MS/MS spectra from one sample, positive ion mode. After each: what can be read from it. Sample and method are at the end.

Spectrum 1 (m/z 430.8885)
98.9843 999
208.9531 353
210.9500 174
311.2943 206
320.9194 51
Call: Reads as inorganic or metal-containing ion. Confidence 0.80. tR 27.6 min.

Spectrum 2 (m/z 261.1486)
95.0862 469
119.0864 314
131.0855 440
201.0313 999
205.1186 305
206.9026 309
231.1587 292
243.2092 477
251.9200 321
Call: Ion formula probably C16H21O3+. This ion alone may not settle the call. tR 28.9 min.

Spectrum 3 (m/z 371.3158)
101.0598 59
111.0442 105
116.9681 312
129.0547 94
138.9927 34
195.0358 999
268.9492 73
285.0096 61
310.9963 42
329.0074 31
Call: Composition C22H43O4+; not identified further. Some main peaks are unassigned, so the spectrum may be mixed. tR 28.8 min.

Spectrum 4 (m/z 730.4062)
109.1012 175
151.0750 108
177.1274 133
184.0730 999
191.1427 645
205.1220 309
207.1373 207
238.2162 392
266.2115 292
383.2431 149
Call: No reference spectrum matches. Formula: undetermined. Small ions: 109.1012 C8H13+. tR 27.9 min.

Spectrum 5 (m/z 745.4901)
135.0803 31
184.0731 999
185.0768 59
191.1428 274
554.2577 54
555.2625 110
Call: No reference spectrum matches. Ranked ion formulas (unconfirmed): C35H75N2O10P2+ (score 0.33, explains 81%). tR 27.6 min.

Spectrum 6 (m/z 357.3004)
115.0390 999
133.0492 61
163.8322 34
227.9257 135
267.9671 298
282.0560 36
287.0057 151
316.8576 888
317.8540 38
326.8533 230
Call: Ion formula probably C21H41O4+. Some main peaks are unassigned, so the spectrum may be mixed. tR 29.1 min.

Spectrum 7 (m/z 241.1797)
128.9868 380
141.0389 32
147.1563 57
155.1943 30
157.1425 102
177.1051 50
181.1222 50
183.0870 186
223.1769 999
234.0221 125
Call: Ion formula probably C14H25O3+. This scan alone may not settle the call. Some main peaks are unassigned, so the spectrum may be mixed. tR 30.9 min.

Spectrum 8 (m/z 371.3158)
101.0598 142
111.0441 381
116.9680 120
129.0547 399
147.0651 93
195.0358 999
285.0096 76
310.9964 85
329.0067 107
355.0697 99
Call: Composition C22H43O4+; not identified further. Some main peaks are unassigned, so the spectrum may be mixed. tR 31.3 min.

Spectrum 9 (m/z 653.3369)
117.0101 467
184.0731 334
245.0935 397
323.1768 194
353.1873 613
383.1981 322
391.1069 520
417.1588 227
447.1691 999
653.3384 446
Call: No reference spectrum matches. Ranked ion formulas (unconfirmed): C34H55O8P2+ (score 0.19, explains 100%). tR 31.2 min.

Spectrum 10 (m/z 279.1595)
149.0464 214
149.8217 32
167.0349 999 C8H7O4+
205.2152 105
247.0936 62
262.1929 81
Call: Likely formula C16H22O4 ([M+H]+, ion C16H23O4+). Likely class: Benzene and substituted derivatives. This scan alone may not settle the call. Confidence 0.71. tR 29.8 min.
Chance of each structure for C16H22O4 [M+H]+: Dibutyl phthalate, CCCCOC(=O)c1ccccc1C(=O)OCCCC (22%); Diisobutyl phthalate, CC(C)COC(=O)c1ccccc1C(=O)OCC(C)C (6%); Octyl hydrogen phthalate, CCCCCCCCOC(=O)c1ccccc1C(=O)O (4%); none of these (68%)

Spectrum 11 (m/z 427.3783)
101.0597 415 C5H9O2+
111.0440 999 C6H7O2+
129.0546 725 C6H9O3+
147.0647 73 C6H11O4+
269.2115 159 C16H29O3+
385.2936 35
Call: Likely formula C26H50O4 ([M+H]+, ion C26H51O4+). Likely class: Fatty Acyls. Confidence 0.99. tR 30.7 min.
Chance of each structure for C26H50O4 [M+H]+: bis(8-methylnonyl) hexanedioate, CC(C)CCCCCCCOC(=O)CCCCC(=O)OCCCCCCCC(C)C (21%); didecyl hexanedioate, CCCCCCCCCCOC(=O)CCCCC(=O)OCCCCCCCCCC (8%); bis(5-methyl-2-propan-2-ylhexyl) hexanedioate, CC(C)CCC(COC(=O)CCCCC(=O)OCC(CCC(C)C)C(C)C)C(C)C (3%); none of these (68%)

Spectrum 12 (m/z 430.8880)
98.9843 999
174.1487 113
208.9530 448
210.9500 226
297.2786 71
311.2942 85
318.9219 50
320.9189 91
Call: Reads as inorganic or metal-containing ion. Confidence 0.80. tR 30.4 min.

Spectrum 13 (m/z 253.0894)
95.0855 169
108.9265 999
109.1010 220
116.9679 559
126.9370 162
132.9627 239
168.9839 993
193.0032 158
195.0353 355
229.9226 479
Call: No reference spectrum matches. Formula: undetermined. Small ions: 109.1010 C8H13+, 95.0855 C7H11+. tR 28.6 min.

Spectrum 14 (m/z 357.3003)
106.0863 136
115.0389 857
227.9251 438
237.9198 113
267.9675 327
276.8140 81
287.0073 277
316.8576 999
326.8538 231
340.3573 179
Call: Ion formula probably C21H41O4+. Some main peaks are unassigned, so the spectrum may be mixed. tR 28.1 min.

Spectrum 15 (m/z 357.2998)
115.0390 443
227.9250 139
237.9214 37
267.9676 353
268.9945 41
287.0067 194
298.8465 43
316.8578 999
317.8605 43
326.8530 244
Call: Ion formula probably C21H41O4+. Some main peaks are unassigned, so the spectrum may be mixed. tR 31.4 min.

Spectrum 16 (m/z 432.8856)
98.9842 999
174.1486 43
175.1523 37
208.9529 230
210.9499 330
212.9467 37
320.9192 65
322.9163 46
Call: Reads as inorganic or metal-containing ion. Confidence 0.80. tR 30.6 min.

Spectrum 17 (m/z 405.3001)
109.1007 32
119.0851 46 C9H11+
149.0232 999 C8H5O3+
248.3062 34
259.0155 31
288.1949 31
390.2247 34
Call: Composition C25H41O4+; not identified further. This scan alone may not settle the call. Confidence 0.92. tR 31.2 min.

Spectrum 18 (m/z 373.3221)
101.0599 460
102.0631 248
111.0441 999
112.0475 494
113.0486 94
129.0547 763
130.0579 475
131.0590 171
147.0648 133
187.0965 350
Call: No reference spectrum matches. Formula: undetermined. Small ions: 129.0547 C6H9O3+, 111.0441 C6H7O2+, 101.0599 C5H9O2+. tR 30.9 min.

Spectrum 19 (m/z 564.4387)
104.1070 999 C5H14NO+
124.9998 34
184.0730 184 C5H15NO4P+
564.4376 402 precursor
Call: Likely formula C30H62NO6P ([M+H]+, ion C30H63NO6P+). Likely class: Glycerophospholipids. Confidence 0.93. tR 31.3 min.

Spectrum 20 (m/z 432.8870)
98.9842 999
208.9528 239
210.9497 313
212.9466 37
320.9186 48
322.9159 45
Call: Reads as inorganic or metal-containing ion. Confidence 0.80. tR 28.5 min.

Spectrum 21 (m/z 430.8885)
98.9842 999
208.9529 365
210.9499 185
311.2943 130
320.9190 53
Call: Reads as inorganic or metal-containing ion. Confidence 0.80. tR 28.8 min.

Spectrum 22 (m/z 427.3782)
101.0597 508 C5H9O2+
111.0441 999 C6H7O2+
129.0546 677 C6H9O3+
147.0649 48 C6H11O4+
269.2102 39
385.2356 52
Call: Likely formula C26H50O4 ([M+H]+, ion C26H51O4+). Likely class: Fatty Acyls. Confidence 0.99. tR 28.9 min.
Chance of each structure for C26H50O4 [M+H]+: bis(8-methylnonyl) hexanedioate, CC(C)CCCCCCCOC(=O)CCCCC(=O)OCCCCCCCC(C)C (21%); didecyl hexanedioate, CCCCCCCCCCOC(=O)CCCCC(=O)OCCCCCCCCCC (8%); bis(5-methyl-2-propan-2-ylhexyl) hexanedioate, CC(C)CCC(COC(=O)CCCCC(=O)OCC(CCC(C)C)C(C)C)C(C)C (3%); none of these (68%)

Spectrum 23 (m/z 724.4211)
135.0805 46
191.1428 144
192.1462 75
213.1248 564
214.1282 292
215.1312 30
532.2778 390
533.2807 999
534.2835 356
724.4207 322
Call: Ion formula probably C42H57N3NaO6+. What was isolated is the M+2 isotope of that ion. Confidence 0.53. tR 27.5 min.

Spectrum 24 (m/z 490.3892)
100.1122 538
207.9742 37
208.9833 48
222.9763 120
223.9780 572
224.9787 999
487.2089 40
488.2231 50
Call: Ion formula probably C30H52NO4+. This scan alone may not settle the call. Some main peaks are unassigned, so the spectrum may be mixed. tR 29.8 min.

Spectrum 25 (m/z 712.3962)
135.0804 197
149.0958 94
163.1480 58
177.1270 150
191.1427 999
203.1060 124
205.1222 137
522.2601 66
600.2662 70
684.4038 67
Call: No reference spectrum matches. Formula: undetermined. Small ions: 163.1480 C12H19+, 135.0804 C9H11O+. tR 28.0 min.

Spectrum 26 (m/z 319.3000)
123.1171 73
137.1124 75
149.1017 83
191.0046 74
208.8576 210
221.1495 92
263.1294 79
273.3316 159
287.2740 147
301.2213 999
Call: Composition C22H39O+; not identified further. This scan alone may not settle the call. Some main peaks are unassigned, so the spectrum may be mixed. tR 29.6 min.

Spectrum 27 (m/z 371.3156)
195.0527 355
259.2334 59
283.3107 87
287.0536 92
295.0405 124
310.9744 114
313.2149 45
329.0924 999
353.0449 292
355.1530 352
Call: Composition C22H43O4+; not identified further. This scan alone may not settle the call. Some main peaks are unassigned, so the spectrum may be mixed. tR 30.2 min.

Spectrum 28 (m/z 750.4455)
314.0979 393
370.1696 116
532.3064 999 C33H42NO5+
533.3422 42 C38H45O2+
588.3984 65
707.3546 32
Call: Likely formula C44H61N3O6 ([M+Na]+, ion C44H61N3NaO6+). This scan alone may not settle the call. Confidence 0.80. tR 29.1 min.
Chance of each structure for C44H61N3O6 [M+Na]+: CC(C)(C)c1cc(Cn2c(=O)n(Cc3cc(C(C)(C)C)c(O)c(C(C)(C)C)c3)c(=O)n(Cc3cc(C(C)(C)C)c(O)c(C(C)(C)C)c3)c2=O)ccc1O (17%); none of these (83%)

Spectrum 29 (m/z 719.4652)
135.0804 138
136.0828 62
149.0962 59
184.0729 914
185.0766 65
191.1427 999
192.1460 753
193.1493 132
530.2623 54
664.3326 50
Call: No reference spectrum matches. Formula: undetermined. Small ions: 149.0962 C10H13O+, 135.0804 C9H11O+. tR 27.5 min.

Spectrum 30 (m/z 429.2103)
98.9843 672
149.0449 30 C6H13S2+
208.9530 373
317.0854 70 C12H22NaO4S2+
318.9223 56
341.0176 49
359.0282 70
370.9628 52
371.9581 30
429.2101 999 precursor
Call: Likely formula C20H38O4S2 ([M+Na]+, ion C20H38NaO4S2+). This ion alone may not settle the call. Confidence 0.85. tR 27.8 min.

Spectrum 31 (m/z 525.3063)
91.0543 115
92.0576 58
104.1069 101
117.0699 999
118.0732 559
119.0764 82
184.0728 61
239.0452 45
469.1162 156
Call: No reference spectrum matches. Formula: undetermined. Small ions: 117.0699 C9H9+, 104.1069 C5H14NO+, 91.0543 C7H7+. tR 27.3 min.

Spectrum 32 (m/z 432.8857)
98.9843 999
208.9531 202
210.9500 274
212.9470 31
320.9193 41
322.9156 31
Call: Reads as inorganic or metal-containing ion. Confidence 0.80. tR 29.5 min.

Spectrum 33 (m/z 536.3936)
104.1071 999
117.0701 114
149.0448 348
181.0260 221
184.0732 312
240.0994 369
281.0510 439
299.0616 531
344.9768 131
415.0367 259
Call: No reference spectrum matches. Formula: undetermined. Small ions: 117.0701 C9H9+, 104.1071 C5H14NO+. Commonly read as 104.1071 (choline), though other structures fit. tR 30.1 min.

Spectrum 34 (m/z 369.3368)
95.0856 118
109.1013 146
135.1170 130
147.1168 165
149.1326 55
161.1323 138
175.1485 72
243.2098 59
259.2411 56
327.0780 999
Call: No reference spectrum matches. Formula: undetermined. Small ions: 161.1323 C12H17+, 149.1326 C11H17+, 147.1168 C11H15+, 135.1170 C10H15+, 109.1013 C8H13+, 95.0856 C7H11+. tR 30.5 min.

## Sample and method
Sample origin: Homo sapiens
Mass spectrometer: LTQ Orbitrap Velos
This injection: strain: Calu-3; time: 24 h; extract: MPLEx chloroform/methanol, organic phase (lipids); treatment: mock infection; method: lipidomics LC-MS/MS, positive mode, C18 column, LTQ Orbitrap Velos; material: cultured lung cells, lipid extract
Project: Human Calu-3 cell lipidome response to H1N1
Keywords: omics, lipidomics, H7N9
Accession: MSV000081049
